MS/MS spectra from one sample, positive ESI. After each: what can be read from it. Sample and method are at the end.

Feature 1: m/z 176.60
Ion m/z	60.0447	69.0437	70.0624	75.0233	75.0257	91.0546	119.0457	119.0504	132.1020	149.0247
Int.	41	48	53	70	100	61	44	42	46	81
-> Unassigned. Retention 16.1 min.

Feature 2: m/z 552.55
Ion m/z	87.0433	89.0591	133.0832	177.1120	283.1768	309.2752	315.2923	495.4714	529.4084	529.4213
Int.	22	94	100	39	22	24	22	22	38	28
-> No confident match or formula. Retention 16.4 min.

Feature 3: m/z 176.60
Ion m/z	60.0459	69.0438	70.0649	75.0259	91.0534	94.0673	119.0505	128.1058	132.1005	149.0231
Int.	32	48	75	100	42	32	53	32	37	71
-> Unassigned. Retention 16.3 min.

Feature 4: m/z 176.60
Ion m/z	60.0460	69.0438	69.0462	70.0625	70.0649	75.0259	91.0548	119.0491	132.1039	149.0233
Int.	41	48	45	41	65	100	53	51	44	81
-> No confident match or formula. Retention 16.2 min.

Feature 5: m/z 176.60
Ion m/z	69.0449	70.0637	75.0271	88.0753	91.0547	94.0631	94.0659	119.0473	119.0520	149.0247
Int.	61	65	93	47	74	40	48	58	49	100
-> No annotation. Retention 16.2 min.

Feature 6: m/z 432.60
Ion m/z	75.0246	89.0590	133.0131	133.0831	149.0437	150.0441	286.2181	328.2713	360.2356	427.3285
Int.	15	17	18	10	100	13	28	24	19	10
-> No confident match or formula. Retention 16.2 min.

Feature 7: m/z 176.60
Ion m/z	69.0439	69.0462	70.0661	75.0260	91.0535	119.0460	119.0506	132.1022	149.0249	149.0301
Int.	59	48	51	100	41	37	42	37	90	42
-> Not annotated. Retention 16.3 min.

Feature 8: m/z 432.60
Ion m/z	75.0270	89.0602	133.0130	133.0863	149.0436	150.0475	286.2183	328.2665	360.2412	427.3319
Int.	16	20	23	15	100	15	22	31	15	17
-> Low-mass fragments fit 133.0863 C6H13O3+, 89.0602 C4H9O2+. Retention 16.1 min.

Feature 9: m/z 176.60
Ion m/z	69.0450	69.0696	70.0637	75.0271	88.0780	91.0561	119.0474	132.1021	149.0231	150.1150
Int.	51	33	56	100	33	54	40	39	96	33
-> Unknown. Retention 16.3 min.

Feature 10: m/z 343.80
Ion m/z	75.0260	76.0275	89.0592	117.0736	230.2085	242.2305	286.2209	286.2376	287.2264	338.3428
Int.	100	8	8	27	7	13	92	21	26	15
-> No annotation. Retention 16.1 min.

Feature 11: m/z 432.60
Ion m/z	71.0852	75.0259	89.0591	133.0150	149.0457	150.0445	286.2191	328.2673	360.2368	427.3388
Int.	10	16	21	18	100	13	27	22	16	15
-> Low-mass fragments fit 149.0457 C6H5N4O+, 71.0852 C5H11+. Retention 16.2 min.

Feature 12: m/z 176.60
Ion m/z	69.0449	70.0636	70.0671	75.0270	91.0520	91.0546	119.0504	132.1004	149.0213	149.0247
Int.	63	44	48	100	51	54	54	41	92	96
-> Unassigned. Retention 16.2 min.

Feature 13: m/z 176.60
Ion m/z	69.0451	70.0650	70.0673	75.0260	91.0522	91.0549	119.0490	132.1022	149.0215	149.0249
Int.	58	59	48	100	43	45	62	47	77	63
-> Not annotated. Retention 16.3 min.

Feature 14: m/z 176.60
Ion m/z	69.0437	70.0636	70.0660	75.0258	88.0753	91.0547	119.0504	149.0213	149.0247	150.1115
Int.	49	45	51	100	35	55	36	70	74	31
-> Unknown. Retention 16.3 min.

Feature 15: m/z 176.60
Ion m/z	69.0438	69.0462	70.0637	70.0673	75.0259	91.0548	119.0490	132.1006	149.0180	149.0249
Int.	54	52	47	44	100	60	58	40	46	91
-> No annotation. Retention 16.3 min.

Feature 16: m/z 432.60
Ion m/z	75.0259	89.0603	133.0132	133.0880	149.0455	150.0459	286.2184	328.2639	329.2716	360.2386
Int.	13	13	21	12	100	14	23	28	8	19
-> Low-mass fragments fit 149.0455 C6H5N4O+. Retention 16.3 min.

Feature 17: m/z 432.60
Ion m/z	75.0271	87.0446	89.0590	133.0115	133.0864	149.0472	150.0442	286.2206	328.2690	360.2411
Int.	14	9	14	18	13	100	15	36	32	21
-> Low-mass fragments fit 133.0864 C6H13O3+, 87.0446 C4H7O2+. Retention 16.3 min.

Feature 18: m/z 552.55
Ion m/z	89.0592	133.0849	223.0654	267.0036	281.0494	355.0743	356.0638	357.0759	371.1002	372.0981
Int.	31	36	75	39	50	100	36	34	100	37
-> Reads as siloxane background ion. A better scan would help confirm this. Retention 16.1 min.

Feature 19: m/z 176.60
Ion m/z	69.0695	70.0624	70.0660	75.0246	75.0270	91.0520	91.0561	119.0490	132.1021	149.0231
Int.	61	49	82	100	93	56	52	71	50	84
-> No annotation. Retention 16.2 min.

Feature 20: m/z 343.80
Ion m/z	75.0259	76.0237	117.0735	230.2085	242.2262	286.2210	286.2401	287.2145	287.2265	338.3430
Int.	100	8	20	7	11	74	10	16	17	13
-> Unknown. Retention 16.3 min.

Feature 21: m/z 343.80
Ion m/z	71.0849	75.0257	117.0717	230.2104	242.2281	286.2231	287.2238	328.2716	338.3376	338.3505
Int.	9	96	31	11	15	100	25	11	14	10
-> No confident match or formula. Retention 16.4 min.

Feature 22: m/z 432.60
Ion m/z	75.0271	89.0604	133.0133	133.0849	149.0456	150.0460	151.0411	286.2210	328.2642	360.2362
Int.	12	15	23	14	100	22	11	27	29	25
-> Low-mass fragments fit 149.0456 C6H5N4O+. Retention 16.3 min.

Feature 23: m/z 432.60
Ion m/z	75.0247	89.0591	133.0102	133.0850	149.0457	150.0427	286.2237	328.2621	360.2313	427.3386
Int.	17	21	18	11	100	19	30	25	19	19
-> Low-mass fragments fit 149.0457 C6H5N4O+. Retention 16.2 min.

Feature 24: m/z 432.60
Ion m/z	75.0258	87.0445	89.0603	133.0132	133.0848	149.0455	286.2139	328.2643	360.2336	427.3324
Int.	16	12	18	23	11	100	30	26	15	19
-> Low-mass fragments fit 149.0455 C6H5N4O+, 87.0445 C4H7O2+. Retention 16.2 min.

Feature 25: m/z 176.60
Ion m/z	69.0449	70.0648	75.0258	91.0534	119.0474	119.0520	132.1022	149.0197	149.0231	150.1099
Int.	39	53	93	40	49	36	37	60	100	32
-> Unknown. Retention 16.4 min.

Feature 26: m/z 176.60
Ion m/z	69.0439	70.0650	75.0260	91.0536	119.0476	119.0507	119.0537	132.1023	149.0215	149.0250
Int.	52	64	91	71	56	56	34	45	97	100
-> Not annotated. Retention 16.1 min.

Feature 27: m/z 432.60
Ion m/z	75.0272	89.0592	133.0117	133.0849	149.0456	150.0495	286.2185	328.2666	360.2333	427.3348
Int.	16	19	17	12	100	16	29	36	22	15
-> Low-mass fragments fit 149.0456 C6H5N4O+. Retention 16.1 min.

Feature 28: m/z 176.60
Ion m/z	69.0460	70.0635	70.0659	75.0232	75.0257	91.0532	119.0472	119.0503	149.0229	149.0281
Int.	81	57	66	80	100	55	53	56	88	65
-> Not annotated. Retention 16.4 min.

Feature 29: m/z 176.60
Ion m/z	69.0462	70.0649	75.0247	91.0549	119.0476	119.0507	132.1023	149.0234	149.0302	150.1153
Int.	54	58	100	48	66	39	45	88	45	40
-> Unknown. Retention 16.2 min.

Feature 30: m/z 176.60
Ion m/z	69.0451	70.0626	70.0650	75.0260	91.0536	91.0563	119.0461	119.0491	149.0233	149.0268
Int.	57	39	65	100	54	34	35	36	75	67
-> Not annotated. Retention 16.4 min.

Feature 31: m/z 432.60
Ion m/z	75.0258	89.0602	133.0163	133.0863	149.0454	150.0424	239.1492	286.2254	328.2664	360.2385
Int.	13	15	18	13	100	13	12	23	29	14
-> Low-mass fragments fit 133.0863 C6H13O3+, 89.0602 C4H9O2+. Retention 16.2 min.

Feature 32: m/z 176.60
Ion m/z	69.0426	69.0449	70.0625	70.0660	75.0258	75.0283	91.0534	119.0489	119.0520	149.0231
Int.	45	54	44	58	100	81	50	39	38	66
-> Not annotated. Retention 16.2 min.

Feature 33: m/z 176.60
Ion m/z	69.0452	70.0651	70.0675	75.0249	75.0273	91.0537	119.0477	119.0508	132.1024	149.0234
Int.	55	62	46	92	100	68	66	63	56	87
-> Unassigned. Retention 16.3 min.

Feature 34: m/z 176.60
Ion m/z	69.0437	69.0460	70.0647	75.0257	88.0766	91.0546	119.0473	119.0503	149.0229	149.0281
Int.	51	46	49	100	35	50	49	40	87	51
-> Unknown. Retention 16.4 min.

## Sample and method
Study organism: Water
Preparation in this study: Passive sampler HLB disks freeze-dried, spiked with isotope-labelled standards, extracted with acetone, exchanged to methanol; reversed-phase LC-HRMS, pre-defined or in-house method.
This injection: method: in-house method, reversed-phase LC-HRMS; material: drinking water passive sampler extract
